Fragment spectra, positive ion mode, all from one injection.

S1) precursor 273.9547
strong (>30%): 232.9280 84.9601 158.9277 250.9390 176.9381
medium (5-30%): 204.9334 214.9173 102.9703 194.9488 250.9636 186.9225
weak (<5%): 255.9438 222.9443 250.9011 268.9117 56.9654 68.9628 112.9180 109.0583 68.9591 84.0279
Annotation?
Likely inorganic or metal-containing ion. Estimated probability 0.80. Elutes at 22 s.

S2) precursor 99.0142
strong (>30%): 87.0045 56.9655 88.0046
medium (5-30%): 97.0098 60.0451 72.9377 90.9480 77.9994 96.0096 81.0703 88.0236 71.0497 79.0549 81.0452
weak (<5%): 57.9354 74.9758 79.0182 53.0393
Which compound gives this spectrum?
Unknown. Elutes at 23 s.

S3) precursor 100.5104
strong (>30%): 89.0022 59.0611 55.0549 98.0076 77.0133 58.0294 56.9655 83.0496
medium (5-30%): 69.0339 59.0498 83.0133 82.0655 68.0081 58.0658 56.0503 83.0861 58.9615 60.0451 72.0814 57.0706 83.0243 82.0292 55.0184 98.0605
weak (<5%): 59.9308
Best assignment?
No confident match or formula. Elutes at 23 s.

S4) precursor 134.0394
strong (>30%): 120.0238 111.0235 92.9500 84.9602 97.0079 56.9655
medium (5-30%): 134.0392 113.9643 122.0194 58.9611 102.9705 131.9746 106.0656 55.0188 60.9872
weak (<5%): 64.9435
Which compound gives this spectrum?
By mass alone: 55.0188 C3H3O+. Elutes at 22 s.

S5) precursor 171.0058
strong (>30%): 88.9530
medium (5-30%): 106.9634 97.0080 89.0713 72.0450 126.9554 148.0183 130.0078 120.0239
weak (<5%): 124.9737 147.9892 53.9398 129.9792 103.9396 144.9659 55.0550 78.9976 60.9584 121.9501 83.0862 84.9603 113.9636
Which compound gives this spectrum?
Ion formula probably C8H4NaO3+. Another ion of the same compound would help confirm this. Much of the strong signal is not assigned to this ion. Elutes at 20 s.

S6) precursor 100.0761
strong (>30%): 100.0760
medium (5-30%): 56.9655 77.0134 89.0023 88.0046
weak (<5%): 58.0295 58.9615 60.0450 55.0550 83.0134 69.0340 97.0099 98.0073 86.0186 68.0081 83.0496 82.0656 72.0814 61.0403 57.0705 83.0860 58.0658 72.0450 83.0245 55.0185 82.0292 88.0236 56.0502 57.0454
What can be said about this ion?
Ion formula probably C5H10NO+. A better scan would help confirm this. Elutes at 23 s.

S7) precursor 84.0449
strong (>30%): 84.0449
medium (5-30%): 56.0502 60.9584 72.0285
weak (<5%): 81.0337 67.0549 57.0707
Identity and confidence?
C4H6NO+; most likely C4H5NO as [M+H]+. No structure assigned. A better scan would help confirm this. Estimated probability 0.75. Elutes at 21 s.
Peak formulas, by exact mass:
56.0502: C3H6N+ (loss of CO)
84.0449: C4H6NO+ precursor

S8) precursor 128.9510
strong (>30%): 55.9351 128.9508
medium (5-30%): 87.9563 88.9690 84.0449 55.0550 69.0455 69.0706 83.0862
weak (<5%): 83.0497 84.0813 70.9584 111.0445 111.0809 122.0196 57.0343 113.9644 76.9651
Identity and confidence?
Likely inorganic or metal-containing ion. Estimated probability 0.80. Elutes at 21 s.

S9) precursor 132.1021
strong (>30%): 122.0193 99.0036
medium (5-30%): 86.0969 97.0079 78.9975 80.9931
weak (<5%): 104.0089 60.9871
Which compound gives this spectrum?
Composition C6H14NO2+; not identified further. Much of the strong signal is not assigned to this ion. Elutes at 22 s.

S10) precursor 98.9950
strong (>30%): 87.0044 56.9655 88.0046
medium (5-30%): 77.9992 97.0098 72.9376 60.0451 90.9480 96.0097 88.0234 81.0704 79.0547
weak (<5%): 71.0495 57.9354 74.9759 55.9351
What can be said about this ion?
Not annotated. Elutes at 24 s.

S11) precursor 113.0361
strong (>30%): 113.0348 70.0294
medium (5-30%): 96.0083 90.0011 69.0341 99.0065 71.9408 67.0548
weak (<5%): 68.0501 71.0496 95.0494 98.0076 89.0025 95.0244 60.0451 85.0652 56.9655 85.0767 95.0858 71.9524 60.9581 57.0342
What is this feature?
Mass differences fit HNCO to 70.0294. By mass alone: 96.0083 C4H2NO2+, 95.0244 C4H3N2O+, 70.0294 C3H4NO+, 69.0341 C4H5O+. Elutes at 22 s.

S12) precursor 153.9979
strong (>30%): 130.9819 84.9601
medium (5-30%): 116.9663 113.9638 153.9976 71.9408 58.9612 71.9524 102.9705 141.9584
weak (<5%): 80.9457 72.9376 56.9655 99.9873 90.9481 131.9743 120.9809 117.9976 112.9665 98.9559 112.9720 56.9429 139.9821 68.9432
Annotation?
Likely inorganic or metal-containing ion. Estimated probability 0.80. Elutes at 24 s.

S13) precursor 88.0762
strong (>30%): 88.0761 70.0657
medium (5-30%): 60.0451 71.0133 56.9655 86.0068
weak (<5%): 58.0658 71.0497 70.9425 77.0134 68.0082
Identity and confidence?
C4H10NO+; most likely C4H9NO as [M+H]+. No structure assigned. Estimated probability 0.90. Elutes at 22 s.
Peak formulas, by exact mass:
58.0658: C3H8N+ (loss of CH2O)
60.0451: C2H6NO+ (loss of C2H4)
70.0657: C4H8N+ (loss of H2O)
71.0497: C4H7O+ (loss of NH3)
88.0761: C4H10NO+ precursor
Possible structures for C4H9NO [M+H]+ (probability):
N-ethylacetamide, CCNC(C)=O 0.43
3-methylazetidin-2-ol, CC1CNC1O 0.06
1-methylazetidin-2-ol, CN1CCC1O 0.06
2-methylazetidin-2-ol, CC1(O)CCN1 0.04
other 0.41

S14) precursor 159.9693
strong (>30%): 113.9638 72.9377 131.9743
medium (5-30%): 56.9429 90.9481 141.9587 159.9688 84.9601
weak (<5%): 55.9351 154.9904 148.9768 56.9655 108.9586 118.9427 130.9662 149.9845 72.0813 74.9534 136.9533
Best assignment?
Likely inorganic or metal-containing ion. Estimated probability 0.80. Elutes at 21 s.

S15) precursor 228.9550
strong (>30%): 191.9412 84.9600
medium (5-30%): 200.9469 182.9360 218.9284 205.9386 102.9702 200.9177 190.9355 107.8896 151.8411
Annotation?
Likely inorganic or metal-containing ion. Estimated probability 0.80. Elutes at 22 s.

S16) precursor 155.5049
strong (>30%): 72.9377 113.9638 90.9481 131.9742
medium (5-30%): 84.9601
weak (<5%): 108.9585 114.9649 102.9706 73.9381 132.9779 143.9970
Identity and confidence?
Likely inorganic or metal-containing ion. Estimated probability 0.80. Elutes at 20 s.

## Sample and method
Acquired on: Q Exactive Plus
Setting: city: Oklahoma City
State: OK
Extract: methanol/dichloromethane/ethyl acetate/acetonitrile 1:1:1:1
Material: backyard soil
Method: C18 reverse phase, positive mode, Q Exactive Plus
Project: Universtiy of Oklahoma USA soils 2019
